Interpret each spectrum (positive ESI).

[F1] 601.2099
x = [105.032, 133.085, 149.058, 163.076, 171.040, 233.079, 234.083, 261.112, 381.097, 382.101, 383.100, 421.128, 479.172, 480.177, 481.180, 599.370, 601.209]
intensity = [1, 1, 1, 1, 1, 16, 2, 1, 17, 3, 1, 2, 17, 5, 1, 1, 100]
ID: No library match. Ranked ion formulas (unconfirmed): C22H37N2O17+ (score 0.11, explains 97%). tR 6.8 min.

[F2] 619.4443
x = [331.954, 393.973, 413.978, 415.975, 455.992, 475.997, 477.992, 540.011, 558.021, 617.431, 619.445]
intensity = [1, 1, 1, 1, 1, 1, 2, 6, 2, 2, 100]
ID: Ion formula probably C31H64NaO10+. Another ion of the same compound would help confirm this. tR 6.8 min.

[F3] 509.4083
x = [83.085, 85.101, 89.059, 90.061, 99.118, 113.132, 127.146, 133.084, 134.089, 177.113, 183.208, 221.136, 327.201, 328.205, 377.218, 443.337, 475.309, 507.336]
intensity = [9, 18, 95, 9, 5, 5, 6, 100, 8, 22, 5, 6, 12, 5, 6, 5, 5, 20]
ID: Ion formula probably C27H57O8+. tR 6.9 min.
Annotated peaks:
83.085 = C6H11+
85.101 = C6H13+
99.118 = C7H15+
113.132 = C8H17+
327.201 = C14H31O8+
443.337 = C25H47O6+ (C2H10O2 lost)
Ranked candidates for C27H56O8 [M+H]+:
CCCCCCCCCCCCCOCCOCCOCCOCCOCCOCCOCCO, p=21%
CC(C)CCCCCCCCCCOCCOCCOCCOCCOCCOCCOCCO, p=4%
something else, p=75%

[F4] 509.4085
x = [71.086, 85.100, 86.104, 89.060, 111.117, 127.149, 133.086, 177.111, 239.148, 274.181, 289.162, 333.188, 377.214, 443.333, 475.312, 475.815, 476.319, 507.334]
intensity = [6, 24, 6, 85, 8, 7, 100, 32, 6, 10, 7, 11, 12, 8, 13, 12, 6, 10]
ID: Ion formula probably C27H57O8+. tR 7.0 min.
Annotated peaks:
71.086 = C5H11+
85.100 = C6H13+
111.117 = C8H15+
127.149 = C9H19+
239.148 = C10H23O6+
443.333 = C25H47O6+ (C2H10O2 lost)
Ranked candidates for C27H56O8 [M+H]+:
CCCCCCCCCCCCCOCCOCCOCCOCCOCCOCCOCCO, p=18%
CC(C)CCCCCCCCCCOCCOCCOCCOCCOCCOCCOCCO, p=9%
something else, p=73%

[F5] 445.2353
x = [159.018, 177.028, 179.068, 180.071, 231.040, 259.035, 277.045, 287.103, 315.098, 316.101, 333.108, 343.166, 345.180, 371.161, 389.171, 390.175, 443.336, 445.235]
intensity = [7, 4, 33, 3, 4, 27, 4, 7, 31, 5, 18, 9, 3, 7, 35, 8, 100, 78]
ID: Ion formula probably C20H39NaO7P+. Class: Organic phosphonic acids and derivatives. tR 7.1 min.
Annotated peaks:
159.018 = C4H9NaO3P+
179.068 = C8H12NaO3+
259.035 = C8H13NaO6P+
287.103 = C11H21NaO5P+
315.098 = C12H21NaO6P+
333.108 = C12H23NaO7P+
371.161 = C16H29NaO6P+ (C4H10O lost)
389.171 = C16H31NaO7P+ (C4H8 lost)
445.235 = C20H39NaO7P+ (precursor)

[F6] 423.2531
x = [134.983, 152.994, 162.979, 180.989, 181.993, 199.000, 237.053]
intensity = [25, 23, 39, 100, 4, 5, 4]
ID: [M+H]+ of C20H39O7P; best candidate, uncertain: dibutyl 2-dibutoxyphosphorylbutanedioate, CCCCOC(=O)CC(C(=O)OCCCC)P(=O)(OCCCC)OCCCC. Class: Organic phosphonic acids and derivatives. tR 7.1 min.
Annotated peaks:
134.983 = C3H4O4P+
152.994 = C3H6O5P+
162.979 = C4H4O5P+
180.989 = C4H6O6P+
199.000 = C4H8O7P+
Ranked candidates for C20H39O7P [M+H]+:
dibutyl 2-dibutoxyphosphorylbutanedioate, CCCCOC(=O)CC(C(=O)OCCCC)P(=O)(OCCCC)OCCCC, p=64%
something else, p=36%

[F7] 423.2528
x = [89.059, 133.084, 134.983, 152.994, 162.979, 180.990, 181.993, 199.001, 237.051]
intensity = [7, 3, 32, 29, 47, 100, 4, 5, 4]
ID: [M+H]+ of C20H39O7P; best candidate, uncertain: dibutyl 2-dibutoxyphosphorylbutanedioate, CCCCOC(=O)CC(C(=O)OCCCC)P(=O)(OCCCC)OCCCC. This scan alone may not settle the call. tR 7.1 min.
Annotated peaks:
89.059 = C4H9O2+
134.983 = C3H4O4P+
152.994 = C3H6O5P+
162.979 = C4H4O5P+
180.990 = C4H6O6P+
237.051 = C8H14O6P+
Ranked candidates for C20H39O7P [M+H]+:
dibutyl 2-dibutoxyphosphorylbutanedioate, CCCCOC(=O)CC(C(=O)OCCCC)P(=O)(OCCCC)OCCCC, p=58%
something else, p=42%

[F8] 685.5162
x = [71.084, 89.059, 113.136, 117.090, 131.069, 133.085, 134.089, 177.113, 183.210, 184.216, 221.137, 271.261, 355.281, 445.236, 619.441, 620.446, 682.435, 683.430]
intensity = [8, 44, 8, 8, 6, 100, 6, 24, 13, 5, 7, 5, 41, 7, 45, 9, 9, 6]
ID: Ion formula probably C35H73O12+. This scan alone may not settle the call. tR 7.1 min.
Annotated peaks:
89.059 = C4H9O2+
117.090 = C6H13O2+
131.069 = C6H11O3+
133.085 = C6H13O3+
177.113 = C8H17O4+
183.210 = C13H27+
221.137 = C10H21O5+
271.261 = C17H35O2+
355.281 = C21H39O4+
619.441 = C33H63O10+ (C2H10O2 lost)
Ranked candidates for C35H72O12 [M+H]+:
CCCCCCCCCCCCCOCCOCCOCCOCCOCCOCCOCCOCCOCCOCCOCCO, p=27%
CC(C)CCCCCCCCCCOCCOCCOCCOCCOCCOCCOCCOCCOCCOCCOCCO, p=3%
something else, p=70%

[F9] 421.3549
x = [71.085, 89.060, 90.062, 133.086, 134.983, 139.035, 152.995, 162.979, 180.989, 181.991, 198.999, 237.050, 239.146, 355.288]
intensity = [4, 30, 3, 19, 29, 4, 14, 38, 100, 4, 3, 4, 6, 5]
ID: Ion formula probably C23H49O6+. Some main peaks are unassigned, so the spectrum may be mixed. tR 7.1 min.

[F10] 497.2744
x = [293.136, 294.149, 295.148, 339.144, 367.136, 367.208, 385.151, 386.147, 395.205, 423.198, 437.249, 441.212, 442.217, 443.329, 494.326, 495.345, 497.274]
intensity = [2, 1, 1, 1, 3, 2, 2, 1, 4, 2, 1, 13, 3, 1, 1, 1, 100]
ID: Ion C24H42NaO9+, likely [M+Na]+ of C24H42O9; structure open. Another ion of the same compound would help confirm this. tR 7.2 min.
Annotated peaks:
293.136 = C14H22NaO5+
339.144 = C15H24NaO7+
367.136 = C16H24NaO8+
385.151 = C16H26NaO9+
423.198 = C20H32NaO8+ (C4H10O lost)
441.212 = C20H34NaO9+ (C4H8 lost)
497.274 = C24H42NaO9+ (precursor)

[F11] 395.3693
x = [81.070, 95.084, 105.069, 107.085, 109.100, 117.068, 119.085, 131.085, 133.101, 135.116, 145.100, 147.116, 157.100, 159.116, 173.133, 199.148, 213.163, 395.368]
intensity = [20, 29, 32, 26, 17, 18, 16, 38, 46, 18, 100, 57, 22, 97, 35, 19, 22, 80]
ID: Ion formula probably C29H47+. Class: Steroids and steroid derivatives. tR 7.3 min.
Annotated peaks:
81.070 = C6H9+
95.084 = C7H11+
105.069 = C8H9+
107.085 = C8H11+
109.100 = C8H13+
119.085 = C9H11+
131.085 = C10H11+
133.101 = C10H13+
135.116 = C10H15+
145.100 = C11H13+
147.116 = C11H15+
157.100 = C12H13+
159.116 = C12H15+
173.133 = C13H17+
199.148 = C15H19+
213.163 = C16H21+
395.368 = C29H47+ (precursor)
Ranked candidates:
Ikshusterol, CCC(CCC(C)C1CCC2C3C(O)C=C4CC(O)CCC4(C)C3CCC12C)C(C)C as [M+H-2H2O]+, p=19%
Stigmast-4-ene-3,6-diol, CCC(CCC(C)C1CCC2C3CC(O)C4=CC(O)CCC4(C)C3CCC12C)C(C)C as [M+H-2H2O]+, p=4%
CCC(CCC(C)C1CCC2C3C=CC4=CC=CCC4(C)C3CCC12C)C(C)C as [M+H]+, p=4%
something else, p=73%

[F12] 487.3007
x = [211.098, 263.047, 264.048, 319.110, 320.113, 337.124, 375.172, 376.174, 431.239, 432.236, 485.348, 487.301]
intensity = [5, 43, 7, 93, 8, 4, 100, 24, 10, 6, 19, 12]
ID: [M+H]+ of C29H43O4P; best candidate, uncertain: CC(C)(C)c1cc2c(c(C(C)(C)C)c1)OP(=O)(O)Oc1c(cc(C(C)(C)C)cc1C(C)(C)C)C2. Class: Organic phosphoric acids and derivatives. tR 7.5 min.
Annotated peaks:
319.110 = C17H20O4P+
375.172 = C21H28O4P+
431.239 = C25H36O4P+ (C4H8 lost)
487.301 = C29H44O4P+ (precursor)
Ranked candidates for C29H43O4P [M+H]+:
CC(C)(C)c1cc2c(c(C(C)(C)C)c1)OP(=O)(O)Oc1c(cc(C(C)(C)C)cc1C(C)(C)C)C2, p=58%
something else, p=42%

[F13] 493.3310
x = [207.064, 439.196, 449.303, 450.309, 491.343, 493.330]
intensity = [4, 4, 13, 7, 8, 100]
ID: Ion formula probably C30H46NaO4+. Another ion of the same compound would help confirm this. tR 7.6 min.

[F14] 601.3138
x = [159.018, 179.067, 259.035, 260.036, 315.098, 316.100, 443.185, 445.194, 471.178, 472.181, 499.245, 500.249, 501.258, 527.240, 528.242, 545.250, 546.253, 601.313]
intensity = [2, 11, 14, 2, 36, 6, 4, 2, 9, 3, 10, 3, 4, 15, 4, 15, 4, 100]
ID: Ion C28H51NaO10P+, likely [M+Na]+ of C28H51O10P; structure open. This scan alone may not settle the call. tR 7.8 min.
Annotated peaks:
159.018 = C4H9NaO3P+
179.067 = C8H12NaO3+
471.178 = C20H33NaO9P+
527.240 = C24H41NaO9P+ (C4H10O lost)
545.250 = C24H43NaO10P+ (C4H8 lost)
601.313 = C28H51NaO10P+ (precursor)

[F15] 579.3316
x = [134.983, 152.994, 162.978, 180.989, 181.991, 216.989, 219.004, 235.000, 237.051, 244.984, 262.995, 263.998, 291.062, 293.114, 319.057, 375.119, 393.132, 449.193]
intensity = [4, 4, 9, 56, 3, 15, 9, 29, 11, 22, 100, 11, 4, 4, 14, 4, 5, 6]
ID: Ion formula probably C28H52O10P+. This scan alone may not settle the call. tR 7.8 min.
Annotated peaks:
162.978 = C4H4O5P+
180.989 = C4H6O6P+
216.989 = C7H6O6P+
219.004 = C7H8O6P+
235.000 = C7H8O7P+
237.051 = C8H14O6P+
244.984 = C8H6O7P+
262.995 = C8H8O8P+
393.132 = C16H26O9P+
449.193 = C20H34O9P+
Ranked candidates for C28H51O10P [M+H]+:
CCCCOC(=O)CC(C(=O)OCCCC)P(=O)(OCCCC)C(CC(=O)OCCCC)C(=O)OCCCC (in silico), p=11%
something else, p=89%

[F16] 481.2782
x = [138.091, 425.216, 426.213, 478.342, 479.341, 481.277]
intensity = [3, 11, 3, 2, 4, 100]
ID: Composition C24H42NaO8+; not identified further. Another ion of the same compound would help confirm this. tR 7.8 min.

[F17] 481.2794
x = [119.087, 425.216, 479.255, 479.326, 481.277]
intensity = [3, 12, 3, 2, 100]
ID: Ion C24H42NaO8+, likely [M+Na]+ of C24H42O8; structure open. Another ion of the same compound would help confirm this. tR 7.8 min.
Annotated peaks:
119.087 = C9H11+
425.216 = C20H34NaO8+ (C4H8 lost)
481.277 = C24H42NaO8+ (precursor)

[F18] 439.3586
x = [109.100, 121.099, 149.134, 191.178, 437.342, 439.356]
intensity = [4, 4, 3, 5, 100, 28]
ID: Ion C30H47O2+, likely [M+H]+ of C30H46O2; structure open. tR 8.5 min.

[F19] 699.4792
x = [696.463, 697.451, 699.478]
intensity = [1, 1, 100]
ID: Ion formula probably C40H68NaO8+. This scan alone may not settle the call. tR 8.6 min.

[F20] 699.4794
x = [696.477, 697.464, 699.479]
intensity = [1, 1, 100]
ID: Ion formula probably C40H68NaO8+. This scan alone may not settle the call. tR 8.6 min.

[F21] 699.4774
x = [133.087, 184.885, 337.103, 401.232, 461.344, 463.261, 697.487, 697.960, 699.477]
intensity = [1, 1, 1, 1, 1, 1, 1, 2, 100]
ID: Ion formula probably C40H68NaO8+. This scan alone may not settle the call. tR 8.8 min.

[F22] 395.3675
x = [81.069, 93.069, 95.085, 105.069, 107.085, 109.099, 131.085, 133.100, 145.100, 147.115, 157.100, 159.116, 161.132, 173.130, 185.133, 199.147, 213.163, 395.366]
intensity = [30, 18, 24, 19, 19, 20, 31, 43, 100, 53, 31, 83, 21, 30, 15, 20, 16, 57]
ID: Ion formula probably C29H47+. Class: Steroids and steroid derivatives. tR 8.9 min.
Annotated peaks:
81.069 = C6H9+
93.069 = C7H9+
95.085 = C7H11+
105.069 = C8H9+
107.085 = C8H11+
131.085 = C10H11+
133.100 = C10H13+
145.100 = C11H13+
147.115 = C11H15+
157.100 = C12H13+
159.116 = C12H15+
161.132 = C12H17+
185.133 = C14H17+
199.147 = C15H19+
213.163 = C16H21+
395.366 = C29H47+ (precursor)
Ranked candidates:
Ikshusterol, CCC(CCC(C)C1CCC2C3C(O)C=C4CC(O)CCC4(C)C3CCC12C)C(C)C as [M+H-2H2O]+, p=19%
Stigmast-4-ene-3,6-diol, CCC(CCC(C)C1CCC2C3CC(O)C4=CC(O)CCC4(C)C3CCC12C)C(C)C as [M+H-2H2O]+, p=4%
CCC(CCC(C)C1CCC2C3C=CC4=CC=CCC4(C)C3CCC12C)C(C)C as [M+H]+, p=4%
something else, p=73%

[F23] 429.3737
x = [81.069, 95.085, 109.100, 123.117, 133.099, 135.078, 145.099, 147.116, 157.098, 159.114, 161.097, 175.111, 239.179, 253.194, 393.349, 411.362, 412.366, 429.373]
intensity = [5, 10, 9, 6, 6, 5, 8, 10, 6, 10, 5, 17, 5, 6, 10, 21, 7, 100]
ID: Ion C29H49O2+, likely [M+H]+ of C29H48O2; structure open. Class: Steroids and steroid derivatives. tR 9.1 min.
Annotated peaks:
81.069 = C6H9+
95.085 = C7H11+
109.100 = C8H13+
123.117 = C9H15+
147.116 = C11H15+
161.097 = C11H13O+
175.111 = C12H15O+
393.349 = C29H45+ (2 H2O lost)
411.362 = C29H47O+ (H2O lost)
429.373 = C29H49O2+ (precursor)
Ranked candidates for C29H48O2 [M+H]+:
CCC(CCC(C)C1CCC2C3C(=O)C=C4CC(O)CCC4(C)C3CCC12C)C(C)C, p=24%
6alpha-hydroxystigmast-4-en-3-one, CCC(CCC(C)C1CCC2C3CC(O)C4=CC(=O)CCC4(C)C3CCC12C)C(C)C, p=10%
CCC(CCC(C)C1CCC2C3C(C=O)=C4CC(O)CCC4(C)C3CCC12C)C(C)C, p=5%
something else, p=61%

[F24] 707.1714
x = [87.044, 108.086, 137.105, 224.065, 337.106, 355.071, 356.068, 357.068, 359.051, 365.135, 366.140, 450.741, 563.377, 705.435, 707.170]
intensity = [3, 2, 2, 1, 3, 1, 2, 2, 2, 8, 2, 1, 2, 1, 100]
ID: Likely siloxane background ion. This scan alone may not settle the call. tR 9.2 min.

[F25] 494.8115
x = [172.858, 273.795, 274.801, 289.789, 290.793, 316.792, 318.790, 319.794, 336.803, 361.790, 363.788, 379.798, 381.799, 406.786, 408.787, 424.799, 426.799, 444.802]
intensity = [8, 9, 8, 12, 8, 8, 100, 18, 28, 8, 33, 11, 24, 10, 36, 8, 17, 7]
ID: Likely inorganic or metal-containing ion. tR 10.1 min.

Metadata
Species: Homo sapiens
Mass spectrometer: maXis
Material: rectal swab
Treatment: after probiotic supplement
Clinical group: pregnant
Method: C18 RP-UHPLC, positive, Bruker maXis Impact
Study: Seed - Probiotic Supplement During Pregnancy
